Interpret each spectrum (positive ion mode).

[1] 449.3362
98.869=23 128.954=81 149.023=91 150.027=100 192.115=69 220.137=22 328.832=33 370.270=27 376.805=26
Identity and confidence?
Ion formula probably C26H45N2O4+. This scan alone may not settle the call. Eluted at 875 s.

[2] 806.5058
152.007=6(C3H3N3NaO3+) 219.174=5(C15H23O+) 241.156=4(C15H22NaO+) 370.173=24(C18H25N3NaO4+) 588.340=18 806.508=100(C48H69N3NaO6+ (precursor))
Identity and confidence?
[M+Na]+ of C48H69N3O6; a weak lead is CC(C)Cc1cc(Cn2c(=O)n(Cc3cc(CC(C)C)c(O)c(C(C)(C)C)c3)c(=O)n(Cc3cc(CC(C)C)c(O)c(C(C)(C)C)c3)c2=O)cc(C(C)(C)C)c1O or something close to it. Class: Benzene and substituted derivatives. Eluted at 865 s.
Possible structures for C48H69N3O6 [M+Na]+ (probability): Irganox 3114, CC(C)(C)c1cc(Cn2c(=O)n(Cc3cc(C(C)(C)C)c(O)c(C(C)(C)C)c3)c(=O)n(Cc3cc(C(C)(C)C)c(O)c(C(C)(C)C)c3)c2=O)cc(C(C)(C)C)c1O: 30% | CC(C)Cc1cc(Cn2c(=O)n(Cc3cc(CC(C)C)c(O)c(C(C)(C)C)c3)c(=O)n(Cc3cc(CC(C)C)c(O)c(C(C)(C)C)c3)c2=O)cc(C(C)(C)C)c1O: 3% | something else: 67%

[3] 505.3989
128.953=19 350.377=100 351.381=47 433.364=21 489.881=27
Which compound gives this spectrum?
Ion formula probably C30H53N2O4+. This scan alone may not settle the call. Eluted at 883 s.

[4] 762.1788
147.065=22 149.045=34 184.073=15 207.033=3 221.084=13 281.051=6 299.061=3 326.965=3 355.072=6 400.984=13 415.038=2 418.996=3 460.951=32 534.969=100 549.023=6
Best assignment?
Reads as siloxane background ion. This scan alone may not settle the call. Eluted at 878 s.

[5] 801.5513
203.127=6(C10H19O4+) 219.134=100(C9H19N2O4+) 560.216=3 728.361=7 783.950=12 784.576=21
Which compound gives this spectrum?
Likely formula C48H69N3O6 ([M+NH4]+, ion C48H73N4O6+). Class: Benzene and substituted derivatives. This ion alone may not settle the call. Eluted at 851 s.

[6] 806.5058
241.130=8(C13H18N2NaO+) 370.146=46(C27H18N2+•) 588.320=100(C36H43N3NaO3+) 721.559=3
What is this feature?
Likely formula C48H69N3O6 ([M+Na]+, ion C48H69N3NaO6+). Class: Benzene and substituted derivatives. This scan alone may not settle the call. Eluted at 865 s.
Possible structures for C48H69N3O6 [M+Na]+ (probability): Irganox 3114, CC(C)(C)c1cc(Cn2c(=O)n(Cc3cc(C(C)(C)C)c(O)c(C(C)(C)C)c3)c(=O)n(Cc3cc(C(C)(C)C)c(O)c(C(C)(C)C)c3)c2=O)cc(C(C)(C)C)c1O: 30% | something else: 70%

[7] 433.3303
97.101=2 98.984=42 115.908=2 128.954=6 144.033=2 149.023=100(C8H5O3+) 165.091=52(C10H13O2+) 166.094=47 167.096=8 175.036=3 208.952=6 210.949=6 214.928=2 245.202=3 252.965=3 395.358=3 433.328=44(C27H45O4+ (precursor))
What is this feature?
Ion formula probably C27H45O4+. Eluted at 879 s.
Possible structures for C27H44O4 [M+H]+ (probability): 2-O-decyl 1-O-nonyl benzene-1,2-dicarboxylate, CCCCCCCCCCOC(=O)c1ccccc1C(=O)OCCCCCCCCC: 16% | something else: 84%

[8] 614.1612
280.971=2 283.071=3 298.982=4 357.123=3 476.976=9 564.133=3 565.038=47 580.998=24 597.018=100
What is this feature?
Reads as siloxane background ion. This scan alone may not settle the call. Eluted at 840 s.

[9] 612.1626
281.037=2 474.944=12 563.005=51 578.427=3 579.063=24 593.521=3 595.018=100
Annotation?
Reads as siloxane background ion. This scan alone may not settle the call. Eluted at 843 s.

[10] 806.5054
152.007=9(C3H3N3NaO3+) 219.174=7(C15H23O+) 241.157=7(C15H22NaO+) 370.174=32(C18H25N3NaO4+) 371.177=4 588.341=20 589.344=4 806.508=100(C48H69N3NaO6+ (precursor))
What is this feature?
[M+Na]+ of C48H69N3O6; a weak lead is CC(C)Cc1cc(Cn2c(=O)n(Cc3cc(CC(C)C)c(O)c(C(C)(C)C)c3)c(=O)n(Cc3cc(CC(C)C)c(O)c(C(C)(C)C)c3)c2=O)cc(C(C)(C)C)c1O or something close to it. Class: Benzene and substituted derivatives. Eluted at 853 s.
Possible structures for C48H69N3O6 [M+Na]+ (probability): Irganox 3114, CC(C)(C)c1cc(Cn2c(=O)n(Cc3cc(C(C)(C)C)c(O)c(C(C)(C)C)c3)c(=O)n(Cc3cc(C(C)(C)C)c(O)c(C(C)(C)C)c3)c2=O)cc(C(C)(C)C)c1O: 30% | CC(C)Cc1cc(Cn2c(=O)n(Cc3cc(CC(C)C)c(O)c(C(C)(C)C)c3)c(=O)n(Cc3cc(CC(C)C)c(O)c(C(C)(C)C)c3)c2=O)cc(C(C)(C)C)c1O: 3% | something else: 67%

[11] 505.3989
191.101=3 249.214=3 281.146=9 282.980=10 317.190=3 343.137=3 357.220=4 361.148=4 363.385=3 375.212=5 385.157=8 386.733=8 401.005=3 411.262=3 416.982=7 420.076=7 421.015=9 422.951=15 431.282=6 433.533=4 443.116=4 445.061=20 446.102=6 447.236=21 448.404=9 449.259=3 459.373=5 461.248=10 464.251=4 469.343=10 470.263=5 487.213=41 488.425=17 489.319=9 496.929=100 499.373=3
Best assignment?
Ion formula probably C30H53N2O4+. This scan alone may not settle the call. Eluted at 884 s.

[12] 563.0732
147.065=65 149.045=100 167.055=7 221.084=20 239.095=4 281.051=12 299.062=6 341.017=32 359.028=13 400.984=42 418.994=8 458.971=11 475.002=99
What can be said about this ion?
Reads as siloxane background ion. Eluted at 840 s.

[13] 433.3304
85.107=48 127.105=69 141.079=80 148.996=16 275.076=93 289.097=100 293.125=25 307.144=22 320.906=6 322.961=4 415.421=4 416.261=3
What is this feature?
Ion formula probably C27H45O4+. This scan alone may not settle the call. Some main peaks are unassigned, so the spectrum may be mixed. Eluted at 871 s.

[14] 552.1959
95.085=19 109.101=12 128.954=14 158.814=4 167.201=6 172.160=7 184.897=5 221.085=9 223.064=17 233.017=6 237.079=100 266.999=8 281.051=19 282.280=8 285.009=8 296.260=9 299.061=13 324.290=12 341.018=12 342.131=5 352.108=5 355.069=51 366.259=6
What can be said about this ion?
Low-mass fragments fit 109.101 C8H13+, 95.085 C7H11+. Eluted at 835 s.

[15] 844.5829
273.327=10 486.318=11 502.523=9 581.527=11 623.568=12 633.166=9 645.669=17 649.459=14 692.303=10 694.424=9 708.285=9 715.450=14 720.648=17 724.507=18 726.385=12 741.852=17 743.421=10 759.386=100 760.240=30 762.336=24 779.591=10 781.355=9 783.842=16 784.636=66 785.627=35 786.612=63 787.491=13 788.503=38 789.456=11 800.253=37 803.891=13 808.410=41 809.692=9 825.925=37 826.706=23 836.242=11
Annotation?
Ion formula probably C49H83NO8P+. Some main peaks are unassigned, so the spectrum may be mixed. Eluted at 866 s.

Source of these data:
Species: Homo sapiens
Material: plasma
Extract: modified Folch chloroform/methanol
Method: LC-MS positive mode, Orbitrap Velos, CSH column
Project: From prevention to disease perturbations: A multi-omic assessment of exercise and myocardial infarctions
